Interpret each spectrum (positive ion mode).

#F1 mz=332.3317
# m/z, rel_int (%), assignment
91.0542, 100, C7H7+
332.3304, 92, C23H42N+ precursor
240.2664, 57, C16H34N+
90.0886, 13, 
287.0079, 5, 
92.1115, 3, 
Annotation: [M]+ of C23H42N; a weak lead is Benzyl-dimethyl-tetradecylammonium, CCCCCCCCCCCCCC[N+](C)(C)Cc1ccccc1 or something close to it. Confidence 0.51. Retention time: 29.0 min.
Structure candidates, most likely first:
  Benzyl-dimethyl-tetradecylammonium, CCCCCCCCCCCCCC[N+](C)(C)Cc1ccccc1 as [M]+, p=51%
  Piptamine(antibiotic), CCCCCCCCCCCCCCCN(C)Cc1ccccc1 as [M+H]+, p=6%
  N-benzylhexadecan-1-amine, CCCCCCCCCCCCCCCCNCc1ccccc1 as [M+H]+, p=5%
  not listed, p=38%

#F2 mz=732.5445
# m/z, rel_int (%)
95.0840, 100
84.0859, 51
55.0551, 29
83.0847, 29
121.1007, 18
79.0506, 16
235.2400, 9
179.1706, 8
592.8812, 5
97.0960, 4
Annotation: A weak lead: PA 37:3, C40H73O8P, [M+NH4]+. What was isolated is the M+2 isotope of that ion. Confidence 0.60. Retention time: 29.2 min.

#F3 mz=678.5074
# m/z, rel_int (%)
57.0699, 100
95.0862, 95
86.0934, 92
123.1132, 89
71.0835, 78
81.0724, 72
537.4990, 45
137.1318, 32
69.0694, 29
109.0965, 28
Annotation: Tentative composition C36H73NO8P+. Some main peaks are unassigned, so the spectrum may be mixed. Retention time: 29.2 min.

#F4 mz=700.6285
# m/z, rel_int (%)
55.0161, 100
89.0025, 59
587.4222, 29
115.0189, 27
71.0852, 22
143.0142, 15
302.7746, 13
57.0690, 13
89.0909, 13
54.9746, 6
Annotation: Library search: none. Formula candidates: C45H82NO4+ (score 0.34, explains 70%). Low-mass fragments fit 71.0852 C5H11+, 57.0690 C4H9+, 55.0161 C3H3O+. Retention time: 29.2 min.

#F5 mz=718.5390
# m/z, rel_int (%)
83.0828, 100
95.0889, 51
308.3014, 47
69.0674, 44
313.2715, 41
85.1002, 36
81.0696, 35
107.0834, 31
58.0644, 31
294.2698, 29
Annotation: The ion is C39H77NO8P+. Retention time: 29.3 min.

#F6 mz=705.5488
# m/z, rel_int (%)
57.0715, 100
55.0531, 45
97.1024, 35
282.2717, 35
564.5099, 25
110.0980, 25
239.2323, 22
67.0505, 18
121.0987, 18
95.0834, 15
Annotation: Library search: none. Formula: undetermined. Low-mass fragments fit 110.0980 C7H12N+, 97.1024 C7H13+, 57.0715 C4H9+, 55.0531 C4H7+. Retention time: 29.4 min.

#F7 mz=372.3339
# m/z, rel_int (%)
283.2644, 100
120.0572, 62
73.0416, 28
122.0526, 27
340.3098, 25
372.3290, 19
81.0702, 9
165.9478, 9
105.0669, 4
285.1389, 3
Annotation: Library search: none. Formula: undetermined. Precursor loses CH4O to 340.3098. Low-mass fragments fit 81.0702 C6H9+. Retention time: 29.4 min.

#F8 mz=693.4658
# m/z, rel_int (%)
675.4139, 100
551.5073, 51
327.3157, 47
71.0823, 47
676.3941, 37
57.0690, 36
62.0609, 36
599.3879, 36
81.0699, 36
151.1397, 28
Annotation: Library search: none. Formula: undetermined. Low-mass fragments fit 62.0609 C2H8NO+, 57.0690 C4H9+. Retention time: 29.6 min.

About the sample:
Organism: Streptomyces sp.
Mass spectrometer: 6530A Q-TOF LC/MS
This injection: strain: KL118A; latitude and longitude as deposited: 18.06 N, 89.48 W
Title: Mexican Actinobacterial Isolates
